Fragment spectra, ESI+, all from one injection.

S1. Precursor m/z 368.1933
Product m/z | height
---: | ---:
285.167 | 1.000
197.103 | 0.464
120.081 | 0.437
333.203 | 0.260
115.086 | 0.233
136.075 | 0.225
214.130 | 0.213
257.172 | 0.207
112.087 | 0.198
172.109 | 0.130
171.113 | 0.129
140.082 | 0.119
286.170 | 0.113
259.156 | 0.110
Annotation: Small ions: 140.082 C6H10N3O+, 120.081 C8H10N+, 115.086 C5H11N2O+, 112.087 C5H10N3+. Possible markers: 120.081 (phenylalanine immonium). No confident formula. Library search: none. Observed at 207 s.

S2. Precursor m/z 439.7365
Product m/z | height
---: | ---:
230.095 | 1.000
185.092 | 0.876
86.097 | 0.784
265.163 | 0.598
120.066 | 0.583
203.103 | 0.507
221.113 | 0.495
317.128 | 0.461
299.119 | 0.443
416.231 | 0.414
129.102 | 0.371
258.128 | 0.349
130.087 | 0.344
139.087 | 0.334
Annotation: Small ions: 139.087 C7H11N2O+, 130.087 C6H12NO2+, 129.102 C6H13N2O+, 120.066 C4H10NO3+, 86.097 C5H12N+. No confident formula. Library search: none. Observed at 208 s.

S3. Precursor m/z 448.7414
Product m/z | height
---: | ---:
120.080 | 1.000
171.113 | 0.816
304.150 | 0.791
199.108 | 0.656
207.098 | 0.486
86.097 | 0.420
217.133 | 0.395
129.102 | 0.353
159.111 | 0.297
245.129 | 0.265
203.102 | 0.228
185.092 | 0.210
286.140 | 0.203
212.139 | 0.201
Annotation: Small ions: 129.102 C6H13N2O+, 120.080 C8H10N+, 86.097 C5H12N+. Possible markers: 120.080 (phenylalanine immonium), 86.097 (leucine or isoleucine immonium). No confident formula. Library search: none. Observed at 212 s.

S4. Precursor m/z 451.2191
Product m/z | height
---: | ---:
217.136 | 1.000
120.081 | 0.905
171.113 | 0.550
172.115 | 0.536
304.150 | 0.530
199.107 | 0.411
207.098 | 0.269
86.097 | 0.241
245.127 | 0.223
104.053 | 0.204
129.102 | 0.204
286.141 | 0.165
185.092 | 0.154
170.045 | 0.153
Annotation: Ion formula probably C21H31N4O7+. Observed at 214 s.
Ranked candidates for C21H30N4O7 [M+H]+: CC(O)C(NC(=O)C1CCCN1C(=O)C(N)Cc1ccccc1)C(=O)NC(CO)C(=O)O (in silico) (0.11); none of these (0.89)
Annotated peaks: 86.097: C5H12N+; 120.081: C8H10N+; 129.102: C6H13N2O+; 170.045: C7H8NO4+; 171.113: C8H15N2O2+; 185.092: C8H13N2O3+; 199.107: C9H15N2O3+; 207.098: C7H15N2O5+; 304.150: C12H22N3O6+

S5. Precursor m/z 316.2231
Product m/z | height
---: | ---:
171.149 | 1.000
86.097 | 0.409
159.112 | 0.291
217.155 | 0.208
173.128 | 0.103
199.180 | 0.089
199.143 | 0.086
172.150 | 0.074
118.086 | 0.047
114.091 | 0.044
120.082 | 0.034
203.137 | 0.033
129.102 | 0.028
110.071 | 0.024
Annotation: Tentatively CC(C)C(N)C(=O)NC(C(=O)NC(C(=O)O)C(C)C)C(C)C or a related isomer (C15H29N3O4, [M+H]+). Observed at 215 s.
Ranked candidates for C15H29N3O4 [M+H]+: CC(C)C(N)C(=O)NC(C(=O)NC(C(=O)O)C(C)C)C(C)C (0.64); none of these (0.36)
Annotated peaks: 86.097: C5H12N+; 114.091: C6H12NO+; 118.086: C5H12NO2+; 159.112: C7H15N2O2+; 171.149: C9H19N2O+; 173.128: C8H17N2O2+; 199.143: C10H19N2O2+; 199.180: C11H23N2O+; 217.155: C10H21N2O3+ loss of C5H9NO

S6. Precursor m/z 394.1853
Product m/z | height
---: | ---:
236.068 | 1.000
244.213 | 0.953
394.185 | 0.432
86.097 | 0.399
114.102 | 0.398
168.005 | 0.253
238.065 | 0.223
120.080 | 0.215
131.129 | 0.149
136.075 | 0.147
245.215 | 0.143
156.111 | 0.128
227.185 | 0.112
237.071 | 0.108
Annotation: Small ions: 131.129 C5H15N4+, 120.080 C8H10N+, 114.102 C5H12N3+, 86.097 C5H12N+. Possible markers: 120.080 (phenylalanine immonium). No confident formula. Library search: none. Observed at 218 s.

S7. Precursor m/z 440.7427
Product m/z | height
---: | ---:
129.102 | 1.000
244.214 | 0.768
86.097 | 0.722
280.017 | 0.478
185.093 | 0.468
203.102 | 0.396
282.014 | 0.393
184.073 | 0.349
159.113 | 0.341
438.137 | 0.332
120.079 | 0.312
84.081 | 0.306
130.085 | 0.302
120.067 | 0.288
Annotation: Small ions: 159.113 C7H15N2O2+, 86.097 C5H12N+, 84.081 C5H10N+. Possible markers: 84.081 (lysine or pipecolate immonium). No confident formula. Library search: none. Observed at 222 s.

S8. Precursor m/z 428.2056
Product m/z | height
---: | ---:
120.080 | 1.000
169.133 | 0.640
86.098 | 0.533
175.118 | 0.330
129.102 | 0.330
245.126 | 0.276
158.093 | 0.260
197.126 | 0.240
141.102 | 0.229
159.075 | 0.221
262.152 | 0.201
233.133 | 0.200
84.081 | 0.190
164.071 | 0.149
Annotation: Small ions: 141.102 C7H13N2O+, 129.102 C6H13N2O+, 120.080 C8H10N+, 84.081 C5H10N+. Possible markers: 120.080 (phenylalanine immonium), 84.081 (lysine or pipecolate immonium). No confident formula. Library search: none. Observed at 225 s.

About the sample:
Sample origin: Asparagopsis armata
MS platform: maXis
Preparation in this study: 50% methanol/water extracts of dried seaweed; LC-MS/MS on a Bruker maXis qTOF.
Extract: 50% methanol/water
Material: seaweed thallus
Title: Macroalgae samples from Kona, HI
